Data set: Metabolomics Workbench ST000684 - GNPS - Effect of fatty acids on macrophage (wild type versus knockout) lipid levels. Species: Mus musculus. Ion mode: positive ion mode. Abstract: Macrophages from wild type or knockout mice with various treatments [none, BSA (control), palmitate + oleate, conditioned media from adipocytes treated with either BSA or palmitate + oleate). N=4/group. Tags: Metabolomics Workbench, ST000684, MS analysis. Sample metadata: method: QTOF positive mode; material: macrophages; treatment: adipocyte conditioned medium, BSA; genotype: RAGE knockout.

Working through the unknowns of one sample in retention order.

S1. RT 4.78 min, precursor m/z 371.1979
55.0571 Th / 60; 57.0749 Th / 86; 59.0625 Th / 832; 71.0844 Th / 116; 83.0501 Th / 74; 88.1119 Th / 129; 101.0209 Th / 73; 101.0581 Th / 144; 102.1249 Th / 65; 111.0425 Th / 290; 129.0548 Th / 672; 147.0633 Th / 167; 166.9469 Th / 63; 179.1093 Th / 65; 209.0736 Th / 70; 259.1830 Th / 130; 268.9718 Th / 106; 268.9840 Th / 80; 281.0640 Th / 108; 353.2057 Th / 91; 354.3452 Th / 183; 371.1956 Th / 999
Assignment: Small ions: 129.0548 C6H9O3+, 88.1119 C5H14N+. Formula: undetermined. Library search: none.

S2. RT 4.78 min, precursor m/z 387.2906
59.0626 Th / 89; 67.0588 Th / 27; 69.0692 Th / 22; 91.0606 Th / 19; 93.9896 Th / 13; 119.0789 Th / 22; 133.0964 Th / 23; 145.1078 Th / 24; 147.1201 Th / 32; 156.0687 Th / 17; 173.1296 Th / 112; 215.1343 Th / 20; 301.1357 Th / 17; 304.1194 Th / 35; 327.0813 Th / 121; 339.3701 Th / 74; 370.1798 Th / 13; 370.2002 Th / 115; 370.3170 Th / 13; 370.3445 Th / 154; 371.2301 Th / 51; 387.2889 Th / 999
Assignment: Small ions: 145.1078 C5H13N4O+, 133.0964 C5H13N2O2+, 69.0692 C5H9+. Formula: undetermined. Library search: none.

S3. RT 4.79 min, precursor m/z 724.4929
146.9781 Th / 14; 184.0714 Th / 26; 311.2640 Th / 7; 361.2700 Th / 9 (C21H38NaO3+); 517.4631 Th / 14 (C34H61O3+); 519.4348 Th / 31; 519.4653 Th / 16; 541.4218 Th / 80; 541.4483 Th / 14; 569.5356 Th / 25; 623.3856 Th / 11; 665.4100 Th / 115; 665.4672 Th / 10; 666.4944 Th / 7; 666.5345 Th / 7; 707.4750 Th / 24; 724.4861 Th / 999 (precursor)
Assignment: Ion formula C38H72NNaO8P+; adduct and structure open. Confidence 0.99.

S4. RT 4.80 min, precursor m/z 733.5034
59.0655 Th / 39; 177.1136 Th / 30; 184.0759 Th / 217; 311.2570 Th / 943 (C19H35O3+); 311.2853 Th / 48; 324.2486 Th / 30; 325.2744 Th / 830 (C20H37O3+); 339.2876 Th / 51 (C21H39O3+); 517.4856 Th / 64; 518.4782 Th / 89; 547.4481 Th / 179; 547.4827 Th / 98 (C32H68O4P+); 548.4778 Th / 999 (C35H64O4+•); 548.5208 Th / 79; 561.4766 Th / 60; 561.4940 Th / 26; 592.5043 Th / 41; 690.5099 Th / 59; 715.4780 Th / 29; 715.5111 Th / 30; 715.5527 Th / 60; 716.4725 Th / 120
Assignment: Likely formula C39H73O10P ([M+H]+, ion C39H74O10P+). Confidence 0.90.

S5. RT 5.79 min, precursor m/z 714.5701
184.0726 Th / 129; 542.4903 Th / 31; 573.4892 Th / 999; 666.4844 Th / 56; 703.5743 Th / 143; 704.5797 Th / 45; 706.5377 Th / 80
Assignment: Ranked ion formulas (unconfirmed): C44H76NO6+ (60% of fragment height). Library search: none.

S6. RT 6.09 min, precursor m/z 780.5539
146.9811 Th / 14 (C2H5NaO4P+); 184.0727 Th / 14; 575.5011 Th / 32; 591.5314 Th / 14; 597.4855 Th / 111; 721.4789 Th / 151 (C39H71NaO8P+ (C3H9N lost)); 722.5602 Th / 6; 759.5837 Th / 6; 760.5860 Th / 6; 780.5531 Th / 999 (precursor)
Assignment: Probably PC 34:2, C42H80NO8P, as [M+Na]+. This ion alone may not settle the call. Confidence 0.84.

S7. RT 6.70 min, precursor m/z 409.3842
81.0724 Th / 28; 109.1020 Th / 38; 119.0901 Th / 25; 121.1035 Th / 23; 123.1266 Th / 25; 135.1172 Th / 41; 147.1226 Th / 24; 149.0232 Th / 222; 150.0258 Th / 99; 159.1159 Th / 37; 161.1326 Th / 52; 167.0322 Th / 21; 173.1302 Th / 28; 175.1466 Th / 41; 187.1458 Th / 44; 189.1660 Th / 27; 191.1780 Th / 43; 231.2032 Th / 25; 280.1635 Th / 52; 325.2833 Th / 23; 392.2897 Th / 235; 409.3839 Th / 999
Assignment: Small ions: 161.1326 C12H17+, 135.1172 C10H15+. Formula: undetermined. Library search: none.

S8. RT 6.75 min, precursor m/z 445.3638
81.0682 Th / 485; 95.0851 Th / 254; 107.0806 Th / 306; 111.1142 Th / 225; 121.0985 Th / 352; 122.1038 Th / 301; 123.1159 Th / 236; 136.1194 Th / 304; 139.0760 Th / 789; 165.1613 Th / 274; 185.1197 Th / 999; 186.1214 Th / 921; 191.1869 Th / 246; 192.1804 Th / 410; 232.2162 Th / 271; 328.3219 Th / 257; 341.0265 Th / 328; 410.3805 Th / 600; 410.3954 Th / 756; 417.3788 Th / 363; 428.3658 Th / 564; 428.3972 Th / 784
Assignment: Small ions: 139.0760 C8H11O2+, 95.0851 C7H11+. Formula: undetermined. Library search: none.

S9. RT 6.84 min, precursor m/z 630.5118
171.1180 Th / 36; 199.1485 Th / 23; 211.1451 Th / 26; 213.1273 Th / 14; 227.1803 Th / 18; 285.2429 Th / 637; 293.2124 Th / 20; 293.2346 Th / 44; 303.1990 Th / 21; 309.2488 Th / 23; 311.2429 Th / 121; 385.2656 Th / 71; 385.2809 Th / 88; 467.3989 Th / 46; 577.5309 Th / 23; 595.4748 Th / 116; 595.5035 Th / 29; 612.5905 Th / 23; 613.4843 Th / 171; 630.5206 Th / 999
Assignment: Mass differences fit NH3 to 613.4843, H2O + NH3 to 595.4748. Formula: undetermined. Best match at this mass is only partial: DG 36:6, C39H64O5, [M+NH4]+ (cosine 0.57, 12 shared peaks). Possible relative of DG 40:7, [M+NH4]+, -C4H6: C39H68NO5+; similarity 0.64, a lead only.

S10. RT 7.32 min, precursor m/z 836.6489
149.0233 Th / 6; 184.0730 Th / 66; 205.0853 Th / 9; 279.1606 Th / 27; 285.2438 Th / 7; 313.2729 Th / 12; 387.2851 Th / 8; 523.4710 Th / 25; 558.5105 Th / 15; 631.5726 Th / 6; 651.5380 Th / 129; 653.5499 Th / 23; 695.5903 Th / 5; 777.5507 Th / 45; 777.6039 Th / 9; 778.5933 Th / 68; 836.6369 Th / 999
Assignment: Best ion formula, uncertain: C47H92NNaO7P+. This ion alone may not settle the call.

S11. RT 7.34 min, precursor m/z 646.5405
135.1133 Th / 18; 145.1068 Th / 21; 171.1132 Th / 33; 203.1730 Th / 21; 203.1846 Th / 24; 269.2226 Th / 70; 287.2369 Th / 126 (C20H31O+); 299.2434 Th / 31; 299.2646 Th / 22; 313.2633 Th / 17; 325.2770 Th / 557 (C23H35N+•); 361.2769 Th / 138; 387.2901 Th / 38 (C25H39O3+); 387.3029 Th / 33; 481.4200 Th / 20; 611.4707 Th / 30; 611.5001 Th / 116 (C40H67O4+ (H2O + NH3 lost)); 611.5257 Th / 88 (C40H69NO3+•); 611.5521 Th / 25; 628.5920 Th / 30; 629.5168 Th / 340 (C40H69O5+ (NH3 lost)); 646.5394 Th / 999 (precursor)
Assignment: Ion formula C40H72NO5+; adduct and structure open. This scan alone may not settle the call. Confidence 0.97.

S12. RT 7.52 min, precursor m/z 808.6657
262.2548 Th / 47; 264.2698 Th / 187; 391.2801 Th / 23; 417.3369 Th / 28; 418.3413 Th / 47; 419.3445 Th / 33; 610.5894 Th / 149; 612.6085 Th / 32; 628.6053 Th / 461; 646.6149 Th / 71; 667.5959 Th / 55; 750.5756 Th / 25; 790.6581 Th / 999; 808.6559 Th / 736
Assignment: Formula: undetermined. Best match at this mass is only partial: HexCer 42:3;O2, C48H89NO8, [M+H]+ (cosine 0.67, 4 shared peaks).

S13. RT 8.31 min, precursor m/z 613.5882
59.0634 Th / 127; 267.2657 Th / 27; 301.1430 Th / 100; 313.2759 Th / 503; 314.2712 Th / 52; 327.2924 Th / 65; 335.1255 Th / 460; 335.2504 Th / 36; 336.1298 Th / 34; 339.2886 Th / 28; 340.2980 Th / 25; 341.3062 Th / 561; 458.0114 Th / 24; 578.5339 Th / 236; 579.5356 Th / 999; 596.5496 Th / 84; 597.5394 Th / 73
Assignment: Best ion formula, uncertain: C37H77N2O4+.

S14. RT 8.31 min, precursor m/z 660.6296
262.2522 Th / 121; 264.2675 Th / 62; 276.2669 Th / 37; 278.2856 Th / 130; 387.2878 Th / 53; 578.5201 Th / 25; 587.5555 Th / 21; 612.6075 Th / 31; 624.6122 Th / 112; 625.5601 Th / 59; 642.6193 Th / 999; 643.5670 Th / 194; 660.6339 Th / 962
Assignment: Mass differences fit H2O to 642.6193. Ranked ion formulas (unconfirmed): C43H82NO3+ (49% of fragment height). The first would be C43H81NO3 as [M+H]+. If C43H82NO3+: peaks explained: 642.6193 C43H80NO2+, 278.2856 C19H36N+, 264.2675 C18H34N+, 262.2522 C18H32N+. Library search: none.

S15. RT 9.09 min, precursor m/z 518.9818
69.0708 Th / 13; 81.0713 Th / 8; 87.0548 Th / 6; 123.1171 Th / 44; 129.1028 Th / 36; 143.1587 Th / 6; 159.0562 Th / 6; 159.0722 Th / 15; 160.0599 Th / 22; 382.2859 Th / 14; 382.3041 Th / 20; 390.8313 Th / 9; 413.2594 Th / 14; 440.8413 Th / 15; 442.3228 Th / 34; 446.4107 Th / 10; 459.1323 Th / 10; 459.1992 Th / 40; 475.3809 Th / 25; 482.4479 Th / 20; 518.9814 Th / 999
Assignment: Small ions: 129.1028 C6H13N2O+, 123.1171 C9H15+, 87.0548 C3H7N2O+. Formula: undetermined. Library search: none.

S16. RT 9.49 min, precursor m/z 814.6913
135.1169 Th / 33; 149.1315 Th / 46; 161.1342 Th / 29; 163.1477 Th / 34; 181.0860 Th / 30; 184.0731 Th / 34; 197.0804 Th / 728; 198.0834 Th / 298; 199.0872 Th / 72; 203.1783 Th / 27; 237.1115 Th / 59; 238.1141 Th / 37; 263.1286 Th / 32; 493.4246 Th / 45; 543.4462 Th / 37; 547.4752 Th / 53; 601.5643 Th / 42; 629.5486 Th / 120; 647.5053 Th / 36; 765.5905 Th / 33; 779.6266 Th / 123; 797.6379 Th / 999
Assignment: Ion formula C51H92NO6+; adduct and structure open. This scan alone may not settle the call.

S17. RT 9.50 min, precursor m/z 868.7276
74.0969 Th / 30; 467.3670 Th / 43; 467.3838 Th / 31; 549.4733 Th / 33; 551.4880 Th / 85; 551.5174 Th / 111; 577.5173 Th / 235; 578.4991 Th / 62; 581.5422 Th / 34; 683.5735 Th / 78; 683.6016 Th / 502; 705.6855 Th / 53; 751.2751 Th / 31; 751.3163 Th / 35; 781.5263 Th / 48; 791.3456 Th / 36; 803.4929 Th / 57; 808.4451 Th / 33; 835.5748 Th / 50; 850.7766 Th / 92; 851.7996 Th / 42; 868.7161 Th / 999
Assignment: Best ion formula, uncertain: C55H96NO6+. What was isolated is the M+2 isotope of that ion.

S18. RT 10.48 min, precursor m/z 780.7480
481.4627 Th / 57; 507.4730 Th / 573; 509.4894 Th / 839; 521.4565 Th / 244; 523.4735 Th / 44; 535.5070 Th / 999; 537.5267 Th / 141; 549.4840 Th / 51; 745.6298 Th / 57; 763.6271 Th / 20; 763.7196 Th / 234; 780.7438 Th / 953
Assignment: Ion formula C49H98NO5+; adduct and structure open. This scan alone may not settle the call.

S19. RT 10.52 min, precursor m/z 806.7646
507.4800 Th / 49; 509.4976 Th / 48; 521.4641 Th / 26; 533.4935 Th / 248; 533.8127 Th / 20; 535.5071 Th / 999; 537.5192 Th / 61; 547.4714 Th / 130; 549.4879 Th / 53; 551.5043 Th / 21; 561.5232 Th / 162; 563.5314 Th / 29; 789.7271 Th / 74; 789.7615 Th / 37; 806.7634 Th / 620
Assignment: Formula: undetermined. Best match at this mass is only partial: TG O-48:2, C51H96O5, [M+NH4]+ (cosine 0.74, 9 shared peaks).

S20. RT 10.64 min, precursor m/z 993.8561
59.0617 Th / 22; 618.5506 Th / 9; 797.7935 Th / 10; 843.7631 Th / 12; 844.7367 Th / 6 (C53H98NO6+); 869.7727 Th / 8; 908.7776 Th / 148 (C59H104O6+•); 909.7921 Th / 5; 933.7449 Th / 17; 933.7992 Th / 25 (C60H105N2O5+ (C3H8O lost)); 935.7882 Th / 10; 958.8363 Th / 9; 976.8533 Th / 23 (C63H112N2O5+•); 993.8619 Th / 999 (precursor)
Assignment: Best ion formula, uncertain: C63H113N2O6+. This ion alone may not settle the call. Confidence 0.53.

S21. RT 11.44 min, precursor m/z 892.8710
323.0967 Th / 31; 535.5107 Th / 43 (C35H67O3+); 537.5210 Th / 85; 549.4938 Th / 39; 563.5394 Th / 89 (C37H71O3+); 565.5552 Th / 34 (C37H73O3+); 575.3773 Th / 54; 577.5197 Th / 45; 591.5676 Th / 82; 593.5837 Th / 202 (C39H77O3+); 605.5479 Th / 20; 607.5774 Th / 19; 619.6029 Th / 635 (C41H79O3+); 621.6170 Th / 235 (C41H81O3+); 633.5774 Th / 50; 647.6276 Th / 29; 827.6613 Th / 188; 857.7172 Th / 228; 875.7347 Th / 28; 875.8477 Th / 140; 881.8710 Th / 41; 892.8698 Th / 999 (precursor)
Assignment: Best ion formula, uncertain: C57H114NO5+.

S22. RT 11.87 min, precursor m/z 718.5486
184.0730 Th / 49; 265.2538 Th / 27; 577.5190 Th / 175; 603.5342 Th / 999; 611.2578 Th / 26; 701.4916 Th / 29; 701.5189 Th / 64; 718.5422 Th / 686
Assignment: Formula: undetermined. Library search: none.

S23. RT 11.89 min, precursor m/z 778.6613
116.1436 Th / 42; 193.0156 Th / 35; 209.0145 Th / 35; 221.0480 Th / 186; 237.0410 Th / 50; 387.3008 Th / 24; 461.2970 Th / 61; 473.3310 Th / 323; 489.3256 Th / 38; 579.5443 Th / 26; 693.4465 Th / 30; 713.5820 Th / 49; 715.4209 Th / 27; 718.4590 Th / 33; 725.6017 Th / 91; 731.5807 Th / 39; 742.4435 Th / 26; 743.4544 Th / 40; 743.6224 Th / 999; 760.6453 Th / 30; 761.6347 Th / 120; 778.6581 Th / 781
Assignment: Mass differences fit NH3 to 761.6347, H2O + NH3 to 743.6224. Formula: undetermined. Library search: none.

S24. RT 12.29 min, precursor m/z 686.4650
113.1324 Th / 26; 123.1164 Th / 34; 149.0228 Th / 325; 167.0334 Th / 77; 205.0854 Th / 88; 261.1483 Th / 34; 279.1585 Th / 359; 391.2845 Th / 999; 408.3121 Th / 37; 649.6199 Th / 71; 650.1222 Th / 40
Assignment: Ranked ion formulas (unconfirmed): C40H64NO8+ (82% of fragment height). The first would be C40H63NO8 as [M+H]+. If C40H64NO8+: assigned ions: 391.2845 C24H39O4+, 279.1585 C16H23O4+, 205.0854 C12H13O3+, 167.0334 C8H7O4+, 149.0228 C8H5O3+. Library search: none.
